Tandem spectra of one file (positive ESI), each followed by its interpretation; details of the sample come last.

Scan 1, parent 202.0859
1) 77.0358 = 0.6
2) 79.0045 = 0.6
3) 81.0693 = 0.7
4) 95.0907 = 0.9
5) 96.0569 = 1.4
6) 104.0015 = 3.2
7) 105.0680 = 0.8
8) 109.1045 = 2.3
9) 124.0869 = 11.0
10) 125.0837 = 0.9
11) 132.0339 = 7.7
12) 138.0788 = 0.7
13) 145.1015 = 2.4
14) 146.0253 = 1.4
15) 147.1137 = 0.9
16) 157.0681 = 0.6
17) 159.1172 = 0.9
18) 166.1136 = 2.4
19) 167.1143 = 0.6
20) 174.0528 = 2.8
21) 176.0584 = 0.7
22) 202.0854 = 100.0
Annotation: Ion formula C7H13ClN5+; adduct and structure open. A better scan would help confirm this. RT = 197 s

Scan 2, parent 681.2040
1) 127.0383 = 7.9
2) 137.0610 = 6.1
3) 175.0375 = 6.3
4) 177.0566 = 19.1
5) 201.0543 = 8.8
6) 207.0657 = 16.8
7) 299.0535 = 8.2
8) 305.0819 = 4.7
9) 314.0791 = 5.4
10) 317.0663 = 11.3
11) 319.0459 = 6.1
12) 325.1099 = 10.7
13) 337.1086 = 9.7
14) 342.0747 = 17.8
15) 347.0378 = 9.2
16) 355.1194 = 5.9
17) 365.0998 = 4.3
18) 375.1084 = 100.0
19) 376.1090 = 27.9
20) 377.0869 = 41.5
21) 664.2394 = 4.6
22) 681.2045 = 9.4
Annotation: C31H37O17+; most likely C31H36O17 as [M+H]+. No structure assigned. A better scan would help confirm this. RT = 202 s.
Peaks:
127.0383 C6H7O3+
201.0543 C12H9O3+
207.0657 C11H11O4+
305.0819 C19H13O4+
317.0663 C16H13O7+
319.0459 C15H11O8+
337.1086 C20H17O5+
342.0747 C18H14O7+•
355.1194 C20H19O6+
375.1084 C19H19O8+
377.0869 C18H17O9+
681.2045 C31H37O17+ (precursor)

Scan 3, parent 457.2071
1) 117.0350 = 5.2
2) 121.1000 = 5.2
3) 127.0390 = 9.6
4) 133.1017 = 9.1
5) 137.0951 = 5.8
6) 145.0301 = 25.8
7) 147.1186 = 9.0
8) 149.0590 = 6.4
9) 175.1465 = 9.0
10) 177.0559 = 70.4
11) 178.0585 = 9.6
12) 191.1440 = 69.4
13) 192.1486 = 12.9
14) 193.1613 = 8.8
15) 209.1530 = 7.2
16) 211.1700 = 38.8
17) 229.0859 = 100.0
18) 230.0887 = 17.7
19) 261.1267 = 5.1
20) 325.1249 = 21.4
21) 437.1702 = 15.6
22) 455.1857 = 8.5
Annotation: Best ion formula, uncertain: C22H33O10+. A better scan would help confirm this. RT = 199 s.
Peaks:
127.0390 C6H7O3+
133.1017 C10H13+
149.0590 C9H9O2+
191.1440 C13H19O+
209.1530 C13H21O2+
211.1700 C13H23O2+
229.0859 C14H13O3+
261.1267 C19H17O+ (loss of C3H16O9)

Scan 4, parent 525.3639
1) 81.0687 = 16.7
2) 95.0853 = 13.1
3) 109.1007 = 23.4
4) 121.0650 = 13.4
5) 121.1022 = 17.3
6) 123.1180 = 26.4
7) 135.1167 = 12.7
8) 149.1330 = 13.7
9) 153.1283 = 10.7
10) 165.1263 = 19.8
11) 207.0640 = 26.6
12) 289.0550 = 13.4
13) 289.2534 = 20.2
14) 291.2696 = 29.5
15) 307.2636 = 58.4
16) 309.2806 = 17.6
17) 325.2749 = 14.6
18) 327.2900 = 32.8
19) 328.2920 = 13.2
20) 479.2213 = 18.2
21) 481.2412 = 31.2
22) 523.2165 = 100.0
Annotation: Best ion formula, uncertain: C26H53O10+. A better scan would help confirm this. RT = 201 s

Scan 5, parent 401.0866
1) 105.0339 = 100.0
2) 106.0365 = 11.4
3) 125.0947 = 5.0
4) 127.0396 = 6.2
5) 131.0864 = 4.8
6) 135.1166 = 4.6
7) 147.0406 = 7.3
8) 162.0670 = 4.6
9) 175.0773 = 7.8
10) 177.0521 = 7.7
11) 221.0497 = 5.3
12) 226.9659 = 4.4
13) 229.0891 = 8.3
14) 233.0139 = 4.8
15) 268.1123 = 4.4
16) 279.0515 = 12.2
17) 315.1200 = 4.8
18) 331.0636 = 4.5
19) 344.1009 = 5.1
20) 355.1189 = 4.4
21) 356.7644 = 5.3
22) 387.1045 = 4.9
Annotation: Best ion formula, uncertain: C20H17O9+. RT = 206 s.
Peaks:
105.0339 C7H5O+
127.0396 C6H7O3+
131.0864 C10H11+

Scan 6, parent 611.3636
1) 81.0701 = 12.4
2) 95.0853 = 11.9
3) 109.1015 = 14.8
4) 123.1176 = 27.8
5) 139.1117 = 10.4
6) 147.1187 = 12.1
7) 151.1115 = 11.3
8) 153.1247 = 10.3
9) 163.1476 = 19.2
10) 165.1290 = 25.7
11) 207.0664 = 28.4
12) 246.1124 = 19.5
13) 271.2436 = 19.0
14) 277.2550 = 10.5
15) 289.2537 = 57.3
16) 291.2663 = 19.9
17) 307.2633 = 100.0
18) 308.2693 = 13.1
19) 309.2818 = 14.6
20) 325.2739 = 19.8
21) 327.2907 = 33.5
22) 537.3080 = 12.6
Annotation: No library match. No confident formula. Fragments with one fitting formula: 163.1476 C12H19+, 139.1117 C9H15O+, 123.1176 C9H15+, 109.1015 C8H13+, 95.0853 C7H11+, 81.0701 C6H9+. RT = 206 s

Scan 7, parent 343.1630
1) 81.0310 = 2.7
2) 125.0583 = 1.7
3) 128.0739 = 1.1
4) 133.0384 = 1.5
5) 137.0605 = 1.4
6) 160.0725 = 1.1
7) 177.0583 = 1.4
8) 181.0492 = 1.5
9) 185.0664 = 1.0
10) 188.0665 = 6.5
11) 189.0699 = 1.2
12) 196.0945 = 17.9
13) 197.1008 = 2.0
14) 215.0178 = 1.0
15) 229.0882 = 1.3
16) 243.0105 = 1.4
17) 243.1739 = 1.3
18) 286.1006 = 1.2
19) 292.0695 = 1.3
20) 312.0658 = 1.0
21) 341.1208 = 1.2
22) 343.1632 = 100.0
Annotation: Best ion formula, uncertain: C17H24N2NaO4+. RT = 204 s.
Peaks:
81.0310 C3H6NaO+
125.0583 C5H10NaO2+
137.0605 C8H9O2+
160.0725 C8H11NNaO+ (loss of C9H13NO3)
181.0492 C9H9O4+ (loss of C8H15N2Na)
196.0945 C8H15NNaO3+ (loss of C9H9NO)
343.1632 C17H24N2NaO4+ (precursor)

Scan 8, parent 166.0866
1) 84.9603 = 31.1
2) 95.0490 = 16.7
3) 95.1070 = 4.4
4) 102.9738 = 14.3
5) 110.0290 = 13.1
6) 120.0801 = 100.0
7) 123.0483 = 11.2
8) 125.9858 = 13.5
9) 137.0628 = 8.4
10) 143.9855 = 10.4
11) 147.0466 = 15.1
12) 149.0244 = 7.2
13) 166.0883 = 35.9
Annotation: Likely Phenylalanine, NC(Cc1ccccc1)C(=O)O (C9H11NO2, [M+H]+). A better scan would help confirm this. RT = 205 s.
Peaks:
95.0490 C6H7O+ (loss of C3H5NO)
120.0801 C8H10N+ phenylalanine immonium
166.0883 C9H12NO2+ (precursor)
Structure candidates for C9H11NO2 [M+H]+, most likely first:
75% Phenylalanine, NC(Cc1ccccc1)C(=O)O
25% other

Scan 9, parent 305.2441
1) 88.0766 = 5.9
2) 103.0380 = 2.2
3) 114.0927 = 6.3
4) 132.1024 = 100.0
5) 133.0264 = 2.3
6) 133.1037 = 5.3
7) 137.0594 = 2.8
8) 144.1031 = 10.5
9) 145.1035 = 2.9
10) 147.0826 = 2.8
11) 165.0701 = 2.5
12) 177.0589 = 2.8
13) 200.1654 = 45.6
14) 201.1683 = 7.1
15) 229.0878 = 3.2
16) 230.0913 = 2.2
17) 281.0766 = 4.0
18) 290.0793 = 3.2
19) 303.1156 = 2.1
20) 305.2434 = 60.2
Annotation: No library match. Ranked ion formulas (unconfirmed): C15H33N2O4+ (score 0.18, explains 39%). Fragments with one fitting formula: 132.1024 C6H14NO2+. RT = 195 s

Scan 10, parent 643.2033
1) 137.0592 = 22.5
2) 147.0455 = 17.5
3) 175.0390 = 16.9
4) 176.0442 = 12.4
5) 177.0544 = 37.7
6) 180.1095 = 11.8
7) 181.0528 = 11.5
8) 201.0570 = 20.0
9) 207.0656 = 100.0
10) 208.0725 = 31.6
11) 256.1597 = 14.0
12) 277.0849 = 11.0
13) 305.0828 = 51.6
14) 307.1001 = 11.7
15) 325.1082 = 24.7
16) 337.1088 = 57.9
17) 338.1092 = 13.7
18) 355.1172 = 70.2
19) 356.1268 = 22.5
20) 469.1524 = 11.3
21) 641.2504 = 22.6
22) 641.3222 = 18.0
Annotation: Best ion formula, uncertain: C32H35O14+. RT = 202 s.
Peaks:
137.0592 C8H9O2+
175.0390 C10H7O3+
177.0544 C10H9O3+
207.0656 C11H11O4+
208.0725 C11H12O4+•
277.0849 C18H13O3+
325.1082 C19H17O5+
337.1088 C20H17O5+
355.1172 C20H19O6+
356.1268 C20H20O6+•

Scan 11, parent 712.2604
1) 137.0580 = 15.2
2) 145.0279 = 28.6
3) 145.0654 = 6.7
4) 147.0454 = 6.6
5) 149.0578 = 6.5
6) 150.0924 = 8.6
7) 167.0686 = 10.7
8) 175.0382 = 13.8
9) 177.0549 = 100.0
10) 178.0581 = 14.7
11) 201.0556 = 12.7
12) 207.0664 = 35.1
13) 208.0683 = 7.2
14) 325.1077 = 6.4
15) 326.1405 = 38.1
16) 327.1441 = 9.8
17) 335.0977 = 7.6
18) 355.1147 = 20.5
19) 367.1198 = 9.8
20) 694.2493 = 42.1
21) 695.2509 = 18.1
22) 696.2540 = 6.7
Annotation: C36H42NO14+; most likely C36H41NO14 as [M+H]+. No structure assigned. Class: Cinnamic acids and derivatives. RT = 198 s.
Peaks:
145.0279 C9H5O2+
145.0654 C10H9O+
150.0924 C9H12NO+
175.0382 C10H7O3+
177.0549 C10H9O3+
201.0556 C12H9O3+
325.1077 C19H17O5+
335.0977 C13H19O10+
694.2493 C36H40NO13+ (loss of H2O)

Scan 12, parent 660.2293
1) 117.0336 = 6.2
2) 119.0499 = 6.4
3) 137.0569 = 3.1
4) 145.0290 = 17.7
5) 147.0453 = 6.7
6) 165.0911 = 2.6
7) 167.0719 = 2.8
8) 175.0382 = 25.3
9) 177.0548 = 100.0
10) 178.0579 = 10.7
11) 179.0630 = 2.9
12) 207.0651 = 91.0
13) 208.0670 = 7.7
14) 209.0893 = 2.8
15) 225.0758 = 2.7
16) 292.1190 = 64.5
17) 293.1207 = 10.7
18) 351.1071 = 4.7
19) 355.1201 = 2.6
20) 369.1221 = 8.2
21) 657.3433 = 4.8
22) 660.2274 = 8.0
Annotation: C32H38NO14+; most likely C32H37NO14 as [M+H]+. No structure assigned. RT = 201 s.
Peaks:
117.0336 C8H5O+
119.0499 C8H7O+
145.0290 C9H5O2+
175.0382 C10H7O3+
177.0548 C10H9O3+
207.0651 C11H11O4+
292.1190 C15H18NO5+
351.1071 C17H19O8+
660.2274 C32H38NO14+ (precursor)

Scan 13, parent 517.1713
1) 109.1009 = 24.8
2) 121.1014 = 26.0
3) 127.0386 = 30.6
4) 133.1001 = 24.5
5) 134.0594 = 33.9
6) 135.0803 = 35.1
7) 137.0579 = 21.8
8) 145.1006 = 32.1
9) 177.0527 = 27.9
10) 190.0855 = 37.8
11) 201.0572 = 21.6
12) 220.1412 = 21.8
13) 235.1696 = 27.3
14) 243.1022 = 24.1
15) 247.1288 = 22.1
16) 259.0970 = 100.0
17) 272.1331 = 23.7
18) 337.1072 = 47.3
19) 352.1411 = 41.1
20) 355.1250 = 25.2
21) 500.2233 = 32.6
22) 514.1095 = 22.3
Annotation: Ion formula C26H29O11+; adduct and structure open. A better scan would help confirm this. RT = 201 s

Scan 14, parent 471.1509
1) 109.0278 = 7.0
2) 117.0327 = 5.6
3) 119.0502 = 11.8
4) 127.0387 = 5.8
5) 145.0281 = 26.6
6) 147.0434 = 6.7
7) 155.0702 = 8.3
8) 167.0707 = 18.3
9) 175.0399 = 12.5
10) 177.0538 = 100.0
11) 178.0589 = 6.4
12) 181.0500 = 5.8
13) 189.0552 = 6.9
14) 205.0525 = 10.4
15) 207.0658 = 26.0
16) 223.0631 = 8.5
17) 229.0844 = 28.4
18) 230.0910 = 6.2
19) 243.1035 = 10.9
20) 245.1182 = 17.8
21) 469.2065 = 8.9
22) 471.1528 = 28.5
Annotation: C21H27O12+; most likely C21H26O12 as [M+H]+. No structure assigned. A better scan would help confirm this. RT = 196 s.
Peaks:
109.0278 C6H5O2+
117.0327 C8H5O+
127.0387 C6H7O3+
145.0281 C9H5O2+
147.0434 C9H7O2+
155.0702 C8H11O3+
167.0707 C9H11O3+
175.0399 C10H7O3+
177.0538 C10H9O3+
181.0500 C9H9O4+
189.0552 C11H9O3+
207.0658 C11H11O4+
245.1182 C15H17O3+
471.1528 C21H27O12+ (precursor)

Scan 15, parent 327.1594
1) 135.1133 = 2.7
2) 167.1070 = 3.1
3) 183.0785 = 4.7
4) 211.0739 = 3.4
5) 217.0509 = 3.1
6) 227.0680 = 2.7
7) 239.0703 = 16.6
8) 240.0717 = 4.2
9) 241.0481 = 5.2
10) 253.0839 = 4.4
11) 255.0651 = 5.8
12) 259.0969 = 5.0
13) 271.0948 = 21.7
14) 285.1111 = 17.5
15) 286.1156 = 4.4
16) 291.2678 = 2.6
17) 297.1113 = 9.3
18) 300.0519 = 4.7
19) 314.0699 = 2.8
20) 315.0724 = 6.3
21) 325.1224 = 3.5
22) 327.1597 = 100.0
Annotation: Ion formula C20H23O4+; adduct and structure open. A better scan would help confirm this. RT = 195 s

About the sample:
Organism: Citrus sinensis
Instrument: maXis 4G
Preparation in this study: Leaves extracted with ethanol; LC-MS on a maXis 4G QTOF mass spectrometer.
Material: leaf
Extract: ethanol
Method: maXis 4G LC-MS
Title: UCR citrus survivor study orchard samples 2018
